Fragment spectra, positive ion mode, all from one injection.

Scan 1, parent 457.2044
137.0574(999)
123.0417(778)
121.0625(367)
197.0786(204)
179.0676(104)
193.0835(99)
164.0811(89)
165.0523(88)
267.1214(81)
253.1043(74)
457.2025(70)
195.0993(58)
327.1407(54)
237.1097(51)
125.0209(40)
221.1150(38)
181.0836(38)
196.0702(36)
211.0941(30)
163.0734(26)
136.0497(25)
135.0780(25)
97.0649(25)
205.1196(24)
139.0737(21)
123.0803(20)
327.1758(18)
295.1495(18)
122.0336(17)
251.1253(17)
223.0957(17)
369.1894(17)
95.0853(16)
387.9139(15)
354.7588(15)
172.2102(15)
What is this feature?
C20H34NaO10+; most likely C20H34O10 as [M+Na]+. No structure assigned. RT = 578 s.
Peak assignments: 121.0625 C6H10NaO+ | 125.0209 C4H6NaO3+ | 165.0523 C7H10NaO3+ | 195.0993 C9H16NaO3+ | 197.0786 C8H14NaO4+ | 253.1043 C11H18NaO5+ | 267.1214 C12H20NaO5+ (loss of C8H14O5) | 327.1407 C14H24NaO7+ (loss of C6H10O3) | 457.2025 C20H34NaO10+ precursor

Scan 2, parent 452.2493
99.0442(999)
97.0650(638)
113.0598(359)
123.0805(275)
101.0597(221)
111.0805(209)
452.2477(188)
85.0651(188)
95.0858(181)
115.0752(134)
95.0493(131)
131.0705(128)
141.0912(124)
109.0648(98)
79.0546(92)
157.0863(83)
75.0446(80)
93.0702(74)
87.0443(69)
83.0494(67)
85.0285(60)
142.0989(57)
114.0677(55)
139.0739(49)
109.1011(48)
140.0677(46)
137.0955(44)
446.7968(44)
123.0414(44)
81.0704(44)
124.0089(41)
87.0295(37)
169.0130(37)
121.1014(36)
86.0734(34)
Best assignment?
C20H38NO10+; most likely C20H34O10 as [M+NH4]+. No structure assigned. RT = 581 s.
Peak assignments: 75.0446 C3H7O2+ | 79.0546 C6H7+ | 81.0704 C6H9+ | 83.0494 C5H7O+ | 85.0285 C4H5O2+ | 85.0651 C5H9O+ | 87.0443 C4H7O2+ | 93.0702 C7H9+ | 95.0493 C6H7O+ | 95.0858 C7H11+ | 97.0650 C6H9O+ | 99.0442 C5H7O2+ | 101.0597 C5H9O2+ | 109.0648 C7H9O+ | 109.1011 C8H13+ | 111.0805 C7H11O+ | 113.0598 C6H9O2+ | 115.0752 C6H11O2+ | 131.0705 C6H11O3+ | 137.0955 C9H13O+ | 141.0912 C8H13O2+ | 157.0863 C8H13O3+ | 452.2477 C20H38NO10+ precursor

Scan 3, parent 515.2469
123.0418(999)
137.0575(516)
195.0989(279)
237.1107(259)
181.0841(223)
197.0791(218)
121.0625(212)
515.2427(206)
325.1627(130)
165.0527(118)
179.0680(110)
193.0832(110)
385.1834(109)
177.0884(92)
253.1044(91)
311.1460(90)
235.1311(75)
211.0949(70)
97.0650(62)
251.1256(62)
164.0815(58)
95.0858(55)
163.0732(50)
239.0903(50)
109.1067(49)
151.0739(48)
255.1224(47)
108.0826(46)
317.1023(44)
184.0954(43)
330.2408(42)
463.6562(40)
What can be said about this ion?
C23H40NaO11+; most likely C23H40O11 as [M+Na]+. No structure assigned. RT = 586 s.
Peak assignments: 95.0858 C7H11+ | 97.0650 C6H9O+ | 121.0625 C6H10NaO+ | 151.0739 C7H12NaO2+ | 163.0732 C8H12NaO2+ | 165.0527 C7H10NaO3+ | 177.0884 C9H14NaO2+ | 181.0841 C8H14NaO3+ | 195.0989 C9H16NaO3+ | 197.0791 C8H14NaO4+ | 211.0949 C9H16NaO4+ | 235.1311 C12H20NaO3+ | 239.0903 C10H16NaO5+ | 251.1256 C12H20NaO4+ | 253.1044 C11H18NaO5+ | 255.1224 C13H19O5+ | 311.1460 C14H24NaO6+ | 325.1627 C15H26NaO6+ (loss of C8H14O5) | 385.1834 C17H30NaO8+ (loss of C6H10O3) | 515.2427 C23H40NaO11+ precursor

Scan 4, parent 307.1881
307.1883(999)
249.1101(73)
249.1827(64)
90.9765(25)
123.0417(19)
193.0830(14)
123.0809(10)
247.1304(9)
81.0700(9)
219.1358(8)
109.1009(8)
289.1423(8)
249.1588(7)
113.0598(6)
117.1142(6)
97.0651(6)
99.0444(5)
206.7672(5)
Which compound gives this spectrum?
Best ion formula, uncertain: C16H28NaO4+. This ion alone may not settle the call. RT = 587 s.
Peak assignments: 81.0700 C6H9+ | 97.0651 C6H9O+ | 99.0444 C5H7O2+ | 109.1009 C8H13+ (loss of C8H15NaO4) | 113.0598 C6H9O2+ (loss of C10H19NaO2) | 219.1358 C12H20NaO2+ (loss of C4H8O2) | 247.1304 C13H20NaO3+ (loss of C3H8O) | 249.1101 C12H18NaO4+ (loss of C4H10) | 249.1827 C14H26NaO2+ (loss of C2H2O2) | 307.1883 C16H28NaO4+ precursor

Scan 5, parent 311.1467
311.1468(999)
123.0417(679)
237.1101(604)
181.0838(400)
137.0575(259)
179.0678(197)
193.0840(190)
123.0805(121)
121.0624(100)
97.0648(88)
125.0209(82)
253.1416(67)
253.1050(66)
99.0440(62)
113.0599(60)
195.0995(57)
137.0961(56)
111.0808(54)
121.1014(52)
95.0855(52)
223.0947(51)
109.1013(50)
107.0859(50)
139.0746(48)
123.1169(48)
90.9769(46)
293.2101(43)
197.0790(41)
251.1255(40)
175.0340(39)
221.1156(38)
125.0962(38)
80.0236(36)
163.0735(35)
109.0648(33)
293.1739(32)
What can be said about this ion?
C14H24NaO6+; most likely C14H24O6 as [M+Na]+. No structure assigned. RT = 581 s.
Peak assignments: 95.0855 C7H11+ | 97.0648 C6H9O+ | 99.0440 C5H7O2+ | 107.0859 C8H11+ | 109.0648 C7H9O+ | 109.1013 C8H13+ | 111.0808 C7H11O+ | 113.0599 C6H9O2+ (loss of C8H15NaO4) | 121.0624 C6H10NaO+ (loss of C8H14O5) | 121.1014 C9H13+ (loss of C5H11NaO6) | 123.1169 C9H15+ (loss of C5H9NaO6) | 125.0209 C4H6NaO3+ (loss of C10H18O3) | 125.0962 C8H13O+ (loss of C6H11NaO5) | 137.0961 C9H13O+ (loss of C5H11NaO5) | 139.0746 C8H11O2+ (loss of C6H13NaO4) | 163.0735 C8H12NaO2+ (loss of C6H12O4) | 181.0838 C8H14NaO3+ (loss of C6H10O3) | 195.0995 C9H16NaO3+ (loss of C5H8O3) | 197.0790 C8H14NaO4+ (loss of C6H10O2) | 221.1156 C11H18NaO3+ (loss of C3H6O3) | 223.0947 C10H16NaO4+ (loss of C4H8O2) | 251.1255 C12H20NaO4+ (loss of C2H4O2) | 253.1050 C11H18NaO5+ (loss of C3H6O) | 253.1416 C12H22NaO4+ (loss of C2H2O2) | 311.1468 C14H24NaO6+ precursor

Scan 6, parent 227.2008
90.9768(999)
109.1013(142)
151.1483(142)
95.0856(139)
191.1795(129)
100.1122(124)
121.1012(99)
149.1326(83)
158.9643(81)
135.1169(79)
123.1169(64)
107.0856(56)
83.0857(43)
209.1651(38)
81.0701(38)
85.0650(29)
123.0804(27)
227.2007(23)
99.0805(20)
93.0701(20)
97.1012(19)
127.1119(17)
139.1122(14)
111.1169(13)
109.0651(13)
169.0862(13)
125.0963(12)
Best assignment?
C14H27O2+; most likely C14H26O2 as [M+H]+. No structure assigned. Much of the strong signal is not assigned to this ion. RT = 584 s

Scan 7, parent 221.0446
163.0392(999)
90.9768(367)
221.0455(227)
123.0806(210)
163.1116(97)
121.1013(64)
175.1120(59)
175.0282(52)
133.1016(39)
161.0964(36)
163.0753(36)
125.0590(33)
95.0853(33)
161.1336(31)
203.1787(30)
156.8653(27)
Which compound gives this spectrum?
Best ion formula, uncertain: C11H9O5+. RT = 588 s.
Peak assignments: 163.0392 C9H7O3+ (loss of C2H2O2) | 221.0455 C11H9O5+ precursor

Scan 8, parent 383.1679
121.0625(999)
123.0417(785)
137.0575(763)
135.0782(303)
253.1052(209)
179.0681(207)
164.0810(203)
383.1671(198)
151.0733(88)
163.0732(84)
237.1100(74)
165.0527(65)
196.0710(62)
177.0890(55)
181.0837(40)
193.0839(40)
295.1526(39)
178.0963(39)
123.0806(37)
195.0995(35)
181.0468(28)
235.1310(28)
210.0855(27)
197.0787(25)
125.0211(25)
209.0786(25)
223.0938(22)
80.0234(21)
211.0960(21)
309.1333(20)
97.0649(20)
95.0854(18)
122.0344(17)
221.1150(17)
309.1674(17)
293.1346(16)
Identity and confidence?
C17H28NaO8+; most likely C17H28O8 as [M+Na]+. No structure assigned. RT = 589 s.
Peak assignments: 121.0625 C6H10NaO+ | 135.0782 C7H12NaO+ | 151.0733 C7H12NaO2+ | 163.0732 C8H12NaO2+ | 165.0527 C7H10NaO3+ | 177.0890 C9H14NaO2+ | 181.0837 C8H14NaO3+ | 253.1052 C11H18NaO5+ (loss of C6H10O3) | 383.1671 C17H28NaO8+ precursor

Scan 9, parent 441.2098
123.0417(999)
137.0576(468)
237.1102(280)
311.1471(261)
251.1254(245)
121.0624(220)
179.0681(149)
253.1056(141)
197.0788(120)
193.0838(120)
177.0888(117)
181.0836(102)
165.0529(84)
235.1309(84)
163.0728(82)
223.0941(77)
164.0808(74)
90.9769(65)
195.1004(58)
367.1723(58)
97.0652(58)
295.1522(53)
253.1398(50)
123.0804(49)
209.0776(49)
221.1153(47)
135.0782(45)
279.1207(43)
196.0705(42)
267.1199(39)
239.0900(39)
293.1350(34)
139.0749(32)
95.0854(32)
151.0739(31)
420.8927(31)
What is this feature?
C20H34NaO9+; most likely C20H34O9 as [M+Na]+. No structure assigned. RT = 591 s.
Peak assignments: 97.0652 C6H9O+ | 121.0624 C6H10NaO+ | 135.0782 C7H12NaO+ | 163.0728 C8H12NaO2+ | 165.0529 C7H10NaO3+ | 177.0888 C9H14NaO2+ | 181.0836 C8H14NaO3+ | 197.0788 C8H14NaO4+ | 221.1153 C11H18NaO3+ | 223.0941 C10H16NaO4+ | 235.1309 C12H20NaO3+ | 251.1254 C12H20NaO4+ (loss of C8H14O5) | 253.1056 C11H18NaO5+ (loss of C9H16O4) | 279.1207 C13H20NaO5+ (loss of C7H14O4) | 295.1522 C14H24NaO5+ (loss of C6H10O4) | 311.1471 C14H24NaO6+ (loss of C6H10O3) | 367.1723 C17H28NaO7+ (loss of C3H6O2)

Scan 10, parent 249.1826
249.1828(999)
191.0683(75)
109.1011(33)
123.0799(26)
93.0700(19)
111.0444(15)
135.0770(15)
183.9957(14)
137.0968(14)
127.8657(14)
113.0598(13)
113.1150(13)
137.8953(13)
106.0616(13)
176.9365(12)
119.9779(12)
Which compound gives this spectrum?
Ion formula C14H26NaO2+; adduct and structure open. This ion alone may not settle the call. RT = 592 s

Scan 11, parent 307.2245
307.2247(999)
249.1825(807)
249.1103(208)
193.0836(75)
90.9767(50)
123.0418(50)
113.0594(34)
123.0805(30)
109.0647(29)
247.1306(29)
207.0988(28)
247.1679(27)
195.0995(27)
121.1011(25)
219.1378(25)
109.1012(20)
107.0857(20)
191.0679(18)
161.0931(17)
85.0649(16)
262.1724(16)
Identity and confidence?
Best ion formula, uncertain: C17H32NaO3+. RT = 577 s.
Peak assignments: 113.0594 C6H9O2+ (loss of C11H23NaO) | 249.1825 C14H26NaO2+ (loss of C3H6O) | 307.2247 C17H32NaO3+ precursor

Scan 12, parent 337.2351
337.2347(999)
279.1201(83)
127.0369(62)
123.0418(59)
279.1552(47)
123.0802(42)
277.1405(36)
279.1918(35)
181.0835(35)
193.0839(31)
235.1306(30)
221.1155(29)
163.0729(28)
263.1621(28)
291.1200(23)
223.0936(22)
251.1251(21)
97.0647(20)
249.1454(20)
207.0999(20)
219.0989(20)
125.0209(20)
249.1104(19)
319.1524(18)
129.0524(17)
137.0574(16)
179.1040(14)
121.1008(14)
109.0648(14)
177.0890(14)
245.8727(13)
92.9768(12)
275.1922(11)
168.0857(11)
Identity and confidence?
C18H34NaO4+; most likely C18H34O4 as [M+Na]+. No structure assigned. RT = 578 s.
Peak assignments: 97.0647 C6H9O+ | 109.0648 C7H9O+ | 121.1008 C9H13+ | 125.0209 C4H6NaO3+ | 127.0369 C4H8NaO3+ | 129.0524 C4H10NaO3+ | 163.0729 C8H12NaO2+ (loss of C10H22O2) | 177.0890 C9H14NaO2+ (loss of C9H20O2) | 179.1040 C9H16NaO2+ (loss of C9H18O2) | 181.0835 C8H14NaO3+ (loss of C10H20O) | 207.0999 C10H16NaO3+ (loss of C8H18O) | 221.1155 C11H18NaO3+ (loss of C7H16O) | 223.0936 C10H16NaO4+ (loss of C8H18) | 235.1306 C12H20NaO3+ (loss of C6H14O) | 251.1251 C12H20NaO4+ (loss of C6H14) | 263.1621 C14H24NaO3+ (loss of C4H10O) | 337.2347 C18H34NaO4+ precursor

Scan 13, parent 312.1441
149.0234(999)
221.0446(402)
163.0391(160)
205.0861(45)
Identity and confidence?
C15H22NO6+; most likely C15H18O6 as [M+NH4]+. No structure assigned. Likely class: Benzene and substituted derivatives. RT = 586 s.
Peak assignments: 149.0234 C8H5O3+ (loss of C7H17NO3) | 163.0391 C9H7O3+ (loss of C6H15NO3) | 205.0861 C12H13O3+ (loss of C3H9NO3)

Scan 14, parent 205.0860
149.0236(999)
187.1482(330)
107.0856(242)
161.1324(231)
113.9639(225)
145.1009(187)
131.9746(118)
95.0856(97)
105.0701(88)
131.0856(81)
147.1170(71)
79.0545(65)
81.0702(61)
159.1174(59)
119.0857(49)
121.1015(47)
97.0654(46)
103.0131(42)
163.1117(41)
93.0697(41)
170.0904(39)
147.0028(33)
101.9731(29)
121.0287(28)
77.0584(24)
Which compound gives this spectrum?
Best ion formula, uncertain: C12H13O3+. RT = 588 s.
Peak assignments: 79.0545 C6H7+ (loss of C6H6O3) | 81.0702 C6H9+ (loss of C6H4O3) | 93.0697 C7H9+ (loss of C5H4O3) | 97.0654 C6H9O+ (loss of C6H4O2) | 105.0701 C8H9+ (loss of C4H4O3) | 107.0856 C8H11+ (loss of C4H2O3) | 119.0857 C9H11+ (loss of C3H2O3) | 121.1015 C9H13+ (loss of C3O3) | 131.0856 C10H11+ (loss of C2H2O3) | 149.0236 C8H5O3+ (loss of C4H8)

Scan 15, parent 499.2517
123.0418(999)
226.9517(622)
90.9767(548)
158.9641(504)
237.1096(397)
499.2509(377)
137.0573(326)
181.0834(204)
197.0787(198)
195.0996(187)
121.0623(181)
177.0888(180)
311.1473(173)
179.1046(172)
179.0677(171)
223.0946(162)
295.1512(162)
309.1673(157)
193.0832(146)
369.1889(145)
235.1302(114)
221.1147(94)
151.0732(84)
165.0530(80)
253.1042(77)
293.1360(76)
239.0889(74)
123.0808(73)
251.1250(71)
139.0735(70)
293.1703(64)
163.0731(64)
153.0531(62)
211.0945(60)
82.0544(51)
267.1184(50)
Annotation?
Best ion formula, uncertain: C23H40NaO10+. RT = 591 s.
Peak assignments: 121.0623 C6H10NaO+ | 139.0735 C6H12NaO2+ | 151.0732 C7H12NaO2+ | 153.0531 C6H10NaO3+ | 163.0731 C8H12NaO2+ | 165.0530 C7H10NaO3+ | 177.0888 C9H14NaO2+ | 179.1046 C9H16NaO2+ | 181.0834 C8H14NaO3+ | 195.0996 C9H16NaO3+ | 197.0787 C8H14NaO4+ | 211.0945 C9H16NaO4+ | 221.1147 C11H18NaO3+ | 223.0946 C10H16NaO4+ | 235.1302 C12H20NaO3+ | 239.0889 C10H16NaO5+ | 251.1250 C12H20NaO4+ | 253.1042 C11H18NaO5+ | 293.1360 C14H22NaO5+ | 295.1512 C14H24NaO5+ | 309.1673 C15H26NaO5+ (loss of C8H14O5) | 311.1473 C14H24NaO6+ (loss of C9H16O4) | 369.1889 C17H30NaO7+ (loss of C6H10O3) | 499.2509 C23H40NaO10+ precursor

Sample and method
Organism listed for the study: Coral
Mass spectrometer: Q Exactive
Dataset: Coral Organelles
Keywords: Coral, non-targted metabolomics
Repository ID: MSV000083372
